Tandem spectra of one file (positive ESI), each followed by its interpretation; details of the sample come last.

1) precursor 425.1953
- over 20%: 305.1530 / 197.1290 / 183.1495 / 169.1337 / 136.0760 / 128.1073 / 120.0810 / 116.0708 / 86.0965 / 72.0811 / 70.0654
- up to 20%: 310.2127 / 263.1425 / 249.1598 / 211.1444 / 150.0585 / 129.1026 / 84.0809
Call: Likely formula C17H32N2O8S ([M+H]+, ion C17H33N2O8S+). Confidence 0.77. RT = 2.6 min.
Annotated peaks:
- 305.1530 C13H25N2O4S+
- 263.1425 C11H23N2O3S+
- 249.1598 C14H21N2O2+
- 211.1444 C11H19N2O2+
- 197.1290 C10H17N2O2+
- 183.1495 C10H19N2O+
- 169.1337 C9H17N2O+
- 150.0585 C5H12NO2S+
- 136.0760 C8H10NO+
- 129.1026 C6H13N2O+
- 128.1073 C7H14NO+
- 120.0810 C8H10N+
- 116.0708 C5H10NO2+
- 86.0965 C5H12N+
- 84.0809 C5H10N+
- 72.0811 C4H10N+
- 70.0654 C4H8N+

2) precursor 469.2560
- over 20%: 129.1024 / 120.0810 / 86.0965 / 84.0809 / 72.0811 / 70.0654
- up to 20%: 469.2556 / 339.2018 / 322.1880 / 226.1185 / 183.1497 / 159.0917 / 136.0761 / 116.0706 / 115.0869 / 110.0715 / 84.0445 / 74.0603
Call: [M+H]+ of C24H32N6O4; a weak lead is Arg-Phe-Phe, NC(N)=NCCCC(N)C(=O)NC(Cc1ccccc1)C(=O)NC(Cc1ccccc1)C(=O)O or something close to it. Class: Polypeptides. Confidence 0.53. RT = 2.6 min.
Possible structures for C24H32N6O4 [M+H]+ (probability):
- Arg-Phe-Phe, NC(N)=NCCCC(N)C(=O)NC(Cc1ccccc1)C(=O)NC(Cc1ccccc1)C(=O)O: 0.53
- Phe-Arg-Phe, NC(N)=NCCCC(NC(=O)C(N)Cc1ccccc1)C(=O)NC(Cc1ccccc1)C(=O)O: 0.13
- other: 0.34
Annotated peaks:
- 469.2556 precursor
- 339.2018 C16H27N4O4+
- 322.1880 C15H24N5O3+
- 226.1185 C10H16N3O3+
- 183.1497 C10H19N2O+
- 159.0917 C10H11N2+
- 136.0761 C8H10NO+
- 129.1024 C6H13N2O+
- 120.0810 C8H10N+
- 116.0706 C5H10NO2+
- 115.0869 C5H11N2O+
- 110.0715 C5H8N3+
- 86.0965 C5H12N+
- 84.0809 C5H10N+
- 84.0445 C4H6NO+
- 74.0603 C3H8NO+
- 72.0811 C4H10N+
- 70.0654 C4H8N+

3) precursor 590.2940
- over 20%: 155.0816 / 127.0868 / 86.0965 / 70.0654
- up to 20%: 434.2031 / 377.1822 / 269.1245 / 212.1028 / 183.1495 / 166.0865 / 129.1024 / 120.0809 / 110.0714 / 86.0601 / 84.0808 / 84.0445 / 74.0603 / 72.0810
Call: Tentative composition C27H40N7O8+. Confidence 0.55. RT = 2.6 min.
Annotated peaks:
- 434.2031 C20H28N5O6+
- 377.1822 C18H25N4O5+
- 269.1245 C11H17N4O4+
- 212.1028 C9H14N3O3+
- 183.1495 C10H19N2O+
- 166.0865 C9H12NO2+
- 155.0816 C7H11N2O2+
- 129.1024 C6H13N2O+
- 127.0868 C6H11N2O+
- 120.0809 C8H10N+
- 110.0714 C5H8N3+
- 86.0965 C5H12N+
- 86.0601 C4H8NO+
- 84.0808 C5H10N+
- 84.0445 C4H6NO+
- 74.0603 C3H8NO+
- 72.0810 C4H10N+
- 70.0654 C4H8N+

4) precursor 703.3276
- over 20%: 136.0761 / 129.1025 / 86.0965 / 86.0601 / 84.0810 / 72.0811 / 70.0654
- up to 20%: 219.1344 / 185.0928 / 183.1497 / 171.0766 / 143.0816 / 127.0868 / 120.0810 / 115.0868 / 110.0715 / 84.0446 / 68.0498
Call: Tentative composition C31H48N6NaO11+. This ion alone may not settle the call. Confidence 0.56. RT = 2.6 min.
Annotated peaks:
- 219.1344 C9H19N2O4+
- 185.0928 C8H13N2O3+
- 183.1497 C10H19N2O+
- 171.0766 C7H11N2O3+
- 143.0816 C6H11N2O2+
- 136.0761 C8H10NO+
- 129.1025 C6H13N2O+
- 127.0868 C6H11N2O+
- 120.0810 C8H10N+
- 115.0868 C5H11N2O+
- 110.0715 C5H8N3+
- 86.0965 C5H12N+
- 86.0601 C4H8NO+
- 84.0810 C5H10N+
- 84.0446 C4H6NO+
- 72.0811 C4H10N+
- 70.0654 C4H8N+
- 68.0498 C4H6N+

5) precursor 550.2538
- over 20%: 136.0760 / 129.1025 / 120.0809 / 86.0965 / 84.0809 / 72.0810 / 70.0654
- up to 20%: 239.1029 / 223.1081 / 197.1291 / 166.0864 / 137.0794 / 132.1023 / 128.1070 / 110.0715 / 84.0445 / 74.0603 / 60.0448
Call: Fragments with one fitting formula: 136.0760 C8H10NO+, 132.1023 C6H14NO2+, 129.1025 C6H13N2O+, 128.1070 C7H14NO+, 120.0809 C8H10N+, 110.0715 C5H8N3+, 86.0965 C5H12N+, 84.0809 C5H10N+, 84.0445 C4H6NO+, 74.0603 C3H8NO+, 72.0810 C4H10N+, 70.0654 C4H8N+, 60.0448 C2H6NO+. No formula scored well. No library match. RT = 2.6 min

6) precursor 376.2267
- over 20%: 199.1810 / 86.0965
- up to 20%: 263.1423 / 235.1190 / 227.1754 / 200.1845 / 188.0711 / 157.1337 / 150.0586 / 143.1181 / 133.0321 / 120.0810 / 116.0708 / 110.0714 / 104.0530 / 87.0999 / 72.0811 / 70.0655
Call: [M+H]+ of C17H33N3O4S; a weak lead is Leu-Ile-Met, CCC(C)C(NC(=O)C(N)CC(C)C)C(=O)NC(CCSC)C(=O)O or something close to it. Confidence 0.52. RT = 2.6 min.
Annotated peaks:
- 227.1754 C12H23N2O2+
- 199.1810 C11H23N2O+
- 188.0711 C11H10NO2+
- 157.1337 C8H17N2O+
- 150.0586 C5H12NO2S+
- 86.0965 C5H12N+
- 72.0811 C4H10N+
- 70.0655 C4H8N+

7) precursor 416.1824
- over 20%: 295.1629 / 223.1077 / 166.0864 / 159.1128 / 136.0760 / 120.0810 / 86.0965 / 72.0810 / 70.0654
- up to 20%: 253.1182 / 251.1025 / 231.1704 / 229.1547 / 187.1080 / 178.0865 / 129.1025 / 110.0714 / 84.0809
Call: [M+H]+ of C21H25N3O6; a weak lead is Tyr-Ser-Phe, NC(Cc1ccc(O)cc1)C(=O)NC(CO)C(=O)NC(Cc1ccccc1)C(=O)O or something close to it. Confidence 0.52. RT = 2.6 min.
Possible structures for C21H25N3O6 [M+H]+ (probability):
- Tyr-Ser-Phe, NC(Cc1ccc(O)cc1)C(=O)NC(CO)C(=O)NC(Cc1ccccc1)C(=O)O: 0.23
- Ser-Tyr-Phe, NC(CO)C(=O)NC(Cc1ccc(O)cc1)C(=O)NC(Cc1ccccc1)C(=O)O: 0.05
- other: 0.72
Annotated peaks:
- 253.1182 C12H17N2O4+
- 251.1025 C12H15N2O4+
- 229.1547 C11H21N2O3+
- 223.1077 C11H15N2O3+
- 187.1080 C8H15N2O3+
- 178.0865 C10H12NO2+
- 166.0864 C9H12NO2+
- 159.1128 C7H15N2O2+
- 136.0760 C8H10NO+
- 129.1025 C6H13N2O+
- 120.0810 C8H10N+
- 110.0714 C5H8N3+
- 86.0965 C5H12N+
- 84.0809 C5H10N+
- 72.0810 C4H10N+
- 70.0654 C4H8N+

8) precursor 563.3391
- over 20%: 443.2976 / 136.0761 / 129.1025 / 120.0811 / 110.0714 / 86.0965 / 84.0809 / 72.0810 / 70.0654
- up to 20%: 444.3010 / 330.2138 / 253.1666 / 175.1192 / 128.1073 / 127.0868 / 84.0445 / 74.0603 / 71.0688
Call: Fragments with one fitting formula: 136.0761 C8H10NO+, 129.1025 C6H13N2O+, 128.1073 C7H14NO+, 127.0868 C6H11N2O+, 120.0811 C8H10N+, 110.0714 C5H8N3+, 86.0965 C5H12N+, 84.0809 C5H10N+, 84.0445 C4H6NO+, 74.0603 C3H8NO+, 72.0810 C4H10N+, 70.0654 C4H8N+. Ranked ion formulas (unconfirmed): C24H47N6O9+, score 0.37. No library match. RT = 2.6 min

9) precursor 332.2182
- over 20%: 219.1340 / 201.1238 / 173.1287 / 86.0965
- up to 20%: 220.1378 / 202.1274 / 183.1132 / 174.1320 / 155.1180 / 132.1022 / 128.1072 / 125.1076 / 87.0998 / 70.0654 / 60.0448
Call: [M+H]+ of C15H29N3O5; a weak lead is Leu-Ser-Ile, CCC(C)C(NC(=O)C(CO)NC(=O)C(N)CC(C)C)C(=O)O or something close to it. Confidence 0.51. RT = 2.6 min.
Possible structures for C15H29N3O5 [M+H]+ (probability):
- Ile-Ser-Ile, CCC(C)C(N)C(=O)NC(CO)C(=O)NC(C(=O)O)C(C)CC: 0.11
- Leu-Ser-Leu, CC(C)CC(N)C(=O)NC(CO)C(=O)NC(CC(C)C)C(=O)O: 0.06
- Ile-Ser-Leu, CCC(C)C(N)C(=O)NC(CO)C(=O)NC(CC(C)C)C(=O)O: 0.04
- Leu-Ser-Ile, CCC(C)C(NC(=O)C(CO)NC(=O)C(N)CC(C)C)C(=O)O: 0.04
- other: 0.75
Annotated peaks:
- 219.1340 C9H19N2O4+
- 201.1238 C9H17N2O3+
- 173.1287 C8H17N2O2+
- 155.1180 C8H15N2O+
- 132.1022 C6H14NO2+
- 125.1076 C7H13N2+
- 86.0965 C5H12N+
- 60.0448 C2H6NO+

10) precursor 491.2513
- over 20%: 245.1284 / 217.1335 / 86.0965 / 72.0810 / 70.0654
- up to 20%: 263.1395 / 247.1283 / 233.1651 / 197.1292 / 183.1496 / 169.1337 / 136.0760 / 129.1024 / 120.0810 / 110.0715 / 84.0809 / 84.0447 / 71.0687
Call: Tentative composition C24H35N4O7+. Confidence 0.67. RT = 2.6 min.
Annotated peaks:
- 263.1395 C14H19N2O3+
- 247.1283 C10H19N2O5+
- 245.1284 C14H17N2O2+
- 233.1651 C14H21N2O+
- 217.1335 C13H17N2O+
- 183.1496 C10H19N2O+
- 169.1337 C9H17N2O+
- 136.0760 C8H10NO+
- 129.1024 C6H13N2O+
- 120.0810 C8H10N+
- 110.0715 C5H8N3+
- 86.0965 C5H12N+
- 84.0809 C5H10N+
- 72.0810 C4H10N+
- 70.0654 C4H8N+

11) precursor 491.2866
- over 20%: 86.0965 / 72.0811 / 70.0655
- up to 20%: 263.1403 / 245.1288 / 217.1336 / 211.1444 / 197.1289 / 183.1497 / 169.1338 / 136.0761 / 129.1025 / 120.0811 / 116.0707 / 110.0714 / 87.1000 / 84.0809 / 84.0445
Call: Composition C25H39N4O6+; not identified further. A better scan would help confirm this. Confidence 0.97. RT = 2.6 min.
Annotated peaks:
- 245.1288 C14H17N2O2+
- 217.1336 C13H17N2O+
- 211.1444 C11H19N2O2+
- 197.1289 C10H17N2O2+
- 183.1497 C10H19N2O+
- 169.1338 C9H17N2O+
- 136.0761 C8H10NO+
- 129.1025 C6H13N2O+
- 120.0811 C8H10N+
- 116.0707 C5H10NO2+
- 110.0714 C5H8N3+
- 86.0965 C5H12N+
- 84.0809 C5H10N+
- 84.0445 C4H6NO+
- 72.0811 C4H10N+
- 70.0655 C4H8N+

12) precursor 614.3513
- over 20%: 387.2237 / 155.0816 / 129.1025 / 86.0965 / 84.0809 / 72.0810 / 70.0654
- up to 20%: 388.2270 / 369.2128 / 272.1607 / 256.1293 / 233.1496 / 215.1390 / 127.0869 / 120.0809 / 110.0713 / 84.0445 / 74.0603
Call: Likely formula C27H47N7O9 ([M+H]+, ion C27H48N7O9+). Confidence 0.78. RT = 2.5 min.
Annotated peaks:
- 387.2237 C17H31N4O6+
- 272.1607 C12H22N3O4+
- 256.1293 C11H18N3O4+
- 233.1496 C10H21N2O4+
- 215.1390 C10H19N2O3+
- 155.0816 C7H11N2O2+
- 129.1025 C6H13N2O+
- 127.0869 C6H11N2O+
- 120.0809 C8H10N+
- 110.0713 C5H8N3+
- 86.0965 C5H12N+
- 84.0809 C5H10N+
- 84.0445 C4H6NO+
- 74.0603 C3H8NO+
- 72.0810 C4H10N+
- 70.0654 C4H8N+

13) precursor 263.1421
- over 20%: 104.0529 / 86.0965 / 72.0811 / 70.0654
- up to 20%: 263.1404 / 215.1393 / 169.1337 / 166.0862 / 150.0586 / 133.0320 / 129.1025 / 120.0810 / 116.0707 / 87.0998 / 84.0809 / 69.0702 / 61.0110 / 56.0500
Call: Likely formula C11H22N2O3S ([M+H]+, ion C11H23N2O3S+). Class: Carboxylic acids and derivatives. Confidence 0.92. RT = 2.5 min.
Possible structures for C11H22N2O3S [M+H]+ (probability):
- Leu-met, CSCCC(NC(=O)C(N)CC(C)C)C(=O)O: 0.17
- H-Ile-Met-OH, CCC(C)C(N)C(=O)NC(CCSC)C(=O)O: 0.07
- other: 0.76
Annotated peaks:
- 263.1404 precursor
- 166.0862 C9H12NO2+ loss of C2H11NOS
- 150.0586 C5H12NO2S+
- 129.1025 C6H13N2O+
- 120.0810 C8H10N+
- 116.0707 C5H10NO2+
- 104.0529 C4H10NS+
- 86.0965 C5H12N+
- 84.0809 C5H10N+
- 72.0811 C4H10N+
- 70.0654 C4H8N+
- 56.0500 C3H6N+

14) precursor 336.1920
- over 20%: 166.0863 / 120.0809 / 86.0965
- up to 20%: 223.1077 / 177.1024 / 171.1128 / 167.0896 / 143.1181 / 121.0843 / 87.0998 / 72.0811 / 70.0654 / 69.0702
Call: [M+H]+ of C17H25N3O4; a weak lead is Ile-Gly-Phe, CCC(C)C(N)C(=O)NCC(=O)NC(Cc1ccccc1)C(=O)O or something close to it. Confidence 0.61. RT = 2.6 min.
Possible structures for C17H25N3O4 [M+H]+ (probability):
- Ile-Gly-Phe, CCC(C)C(N)C(=O)NCC(=O)NC(Cc1ccccc1)C(=O)O: 0.61
- Leu-Gly-Phe, CC(C)CC(N)C(=O)NCC(=O)NC(Cc1ccccc1)C(=O)O: 0.15
- other: 0.24
Annotated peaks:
- 223.1077 C11H15N2O3+
- 177.1024 C10H13N2O+
- 171.1128 C8H15N2O2+
- 166.0863 C9H12NO2+
- 143.1181 C7H15N2O+
- 120.0809 C8H10N+
- 86.0965 C5H12N+
- 69.0702 C5H9+

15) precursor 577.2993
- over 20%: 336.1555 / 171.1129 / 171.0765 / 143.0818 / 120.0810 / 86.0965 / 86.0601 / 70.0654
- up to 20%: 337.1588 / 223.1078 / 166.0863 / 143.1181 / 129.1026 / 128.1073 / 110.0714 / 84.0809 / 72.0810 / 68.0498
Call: Tentative composition C27H41N6O8+. Confidence 0.56. RT = 2.6 min.
Annotated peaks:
- 336.1555 C16H22N3O5+
- 223.1078 C11H15N2O3+
- 171.1129 C8H15N2O2+
- 171.0765 C7H11N2O3+
- 166.0863 C9H12NO2+
- 143.1181 C7H15N2O+
- 143.0818 C6H11N2O2+
- 129.1026 C6H13N2O+
- 128.1073 C7H14NO+
- 120.0810 C8H10N+
- 110.0714 C5H8N3+
- 86.0965 C5H12N+
- 86.0601 C4H8NO+
- 84.0809 C5H10N+
- 72.0810 C4H10N+
- 70.0654 C4H8N+
- 68.0498 C4H6N+

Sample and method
Species: Enterococcus faecalis
MS platform: Q Exactive
Preparation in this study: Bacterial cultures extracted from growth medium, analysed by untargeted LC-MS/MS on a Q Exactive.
Time: 0 h
Material: bacterial culture
Treatment: no bile acids (control)
Strain: G000007785 | Enterococcus faecalis V583
Dataset: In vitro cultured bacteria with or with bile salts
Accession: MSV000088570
